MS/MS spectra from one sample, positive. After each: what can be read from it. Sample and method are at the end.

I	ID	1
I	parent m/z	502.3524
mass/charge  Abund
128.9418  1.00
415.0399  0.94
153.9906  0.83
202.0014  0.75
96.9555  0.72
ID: Likely siloxane background ion. This scan alone may not settle the call. RT 26.4 min. CE 23.

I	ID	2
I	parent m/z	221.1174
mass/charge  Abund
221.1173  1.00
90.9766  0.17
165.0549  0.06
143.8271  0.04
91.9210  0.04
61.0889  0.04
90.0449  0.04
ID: Composition C13H17O3+; not identified further. This scan alone may not settle the call. RT 26.4 min. CE 23.

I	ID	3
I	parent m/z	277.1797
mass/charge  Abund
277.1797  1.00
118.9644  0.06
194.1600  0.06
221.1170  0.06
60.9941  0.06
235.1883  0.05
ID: Ion formula probably C17H25O3+. This scan alone may not settle the call. RT 26.4 min. CE 23.

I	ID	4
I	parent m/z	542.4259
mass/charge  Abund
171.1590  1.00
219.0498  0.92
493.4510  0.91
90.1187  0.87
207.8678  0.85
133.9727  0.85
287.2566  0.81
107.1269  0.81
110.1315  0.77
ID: Composition C27H60NO9+; not identified further. This scan alone may not settle the call. Much of the strong signal is not assigned to this ion. RT 26.4 min. CE 23.

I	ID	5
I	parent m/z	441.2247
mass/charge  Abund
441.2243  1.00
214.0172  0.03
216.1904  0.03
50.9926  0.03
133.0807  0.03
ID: Ion formula probably C24H34NaO6+. This ion alone may not settle the call. RT 26.3 min. CE 23.

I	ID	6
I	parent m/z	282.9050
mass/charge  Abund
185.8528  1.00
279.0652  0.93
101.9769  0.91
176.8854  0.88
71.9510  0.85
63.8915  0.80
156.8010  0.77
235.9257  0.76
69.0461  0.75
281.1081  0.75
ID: Likely inorganic or metal-containing ion. RT 26.3 min. CE 23.

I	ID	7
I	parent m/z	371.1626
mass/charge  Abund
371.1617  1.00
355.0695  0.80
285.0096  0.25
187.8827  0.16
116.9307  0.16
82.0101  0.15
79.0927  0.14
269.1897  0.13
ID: Likely siloxane background ion. This scan alone may not settle the call. The spectrum may be mixed. RT 26.4 min. CE 23.

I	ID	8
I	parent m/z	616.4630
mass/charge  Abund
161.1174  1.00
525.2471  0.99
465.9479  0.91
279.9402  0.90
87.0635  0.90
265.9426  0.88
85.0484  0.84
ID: Ion formula probably C30H66NO11+. This scan alone may not settle the call. Much of the strong signal is not assigned to this ion. RT 26.3 min. CE 23.

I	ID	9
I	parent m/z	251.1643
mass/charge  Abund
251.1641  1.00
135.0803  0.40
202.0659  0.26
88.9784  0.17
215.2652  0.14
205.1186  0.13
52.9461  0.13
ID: Composition C15H23O3+; not identified further. This scan alone may not settle the call. The spectrum may be mixed. RT 26.3 min. CE 23.

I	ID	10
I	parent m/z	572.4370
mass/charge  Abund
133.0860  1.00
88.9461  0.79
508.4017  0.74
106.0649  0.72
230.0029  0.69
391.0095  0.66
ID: Ion formula probably C28H62NO10+. This scan alone may not settle the call. RT 26.4 min. CE 23.

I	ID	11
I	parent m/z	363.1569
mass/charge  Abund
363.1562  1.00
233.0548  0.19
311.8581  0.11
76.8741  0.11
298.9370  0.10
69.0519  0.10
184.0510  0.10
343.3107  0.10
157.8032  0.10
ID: Ion formula probably C21H24NaO4+. This ion alone may not settle the call. RT 26.4 min. CE 23.

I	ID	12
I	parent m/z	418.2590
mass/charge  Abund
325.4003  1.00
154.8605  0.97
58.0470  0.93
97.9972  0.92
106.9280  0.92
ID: Ion formula probably C24H36NO5+. This ion alone may not settle the call. Much of the strong signal is not assigned to this ion. RT 26.3 min. CE 23.

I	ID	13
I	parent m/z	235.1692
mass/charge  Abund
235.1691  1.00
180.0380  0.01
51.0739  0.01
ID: Composition C15H23O2+; not identified further. This scan alone may not settle the call. RT 26.4 min. CE 23.

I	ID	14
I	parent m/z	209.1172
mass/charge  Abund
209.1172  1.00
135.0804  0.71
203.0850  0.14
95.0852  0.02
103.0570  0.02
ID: C12H17O3+; most likely C12H16O3 as [M+H]+. No structure assigned. RT 26.4 min. CE 23.
Candidates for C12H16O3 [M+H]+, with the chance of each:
  1-(4-methoxyphenyl)ethyl propanoate, CCC(=O)OC(C)c1ccc(OC)cc1, p=0.06
  ethyl 2-(4-methoxyphenyl)propanoate, CCOC(=O)C(C)c1ccc(OC)cc1, p=0.04
  CCC(=O)OC(COC)c1ccccc1 (in silico), p=0.03
  something else, p=0.87
Fragment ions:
  209.1172: precursor
  135.0804: C9H11O+ (C3H6O2 lost)

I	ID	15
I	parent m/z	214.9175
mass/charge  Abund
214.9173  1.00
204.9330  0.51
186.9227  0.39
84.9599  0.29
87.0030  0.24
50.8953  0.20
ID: Likely inorganic or metal-containing ion. RT 26.3 min. CE 23.

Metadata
Sample origin: Homo sapiens
Mass spectrometer: Thermo Orbitrap Exploris 240
Study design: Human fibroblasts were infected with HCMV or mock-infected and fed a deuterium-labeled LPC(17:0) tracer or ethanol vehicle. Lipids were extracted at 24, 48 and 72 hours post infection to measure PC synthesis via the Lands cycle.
Treatment: HCMV infection (TB40/E-GFP)
Time: 72 hours post infection
Strain: HFF-hTERT fibroblasts
Material: cultured fibroblast cells
Project: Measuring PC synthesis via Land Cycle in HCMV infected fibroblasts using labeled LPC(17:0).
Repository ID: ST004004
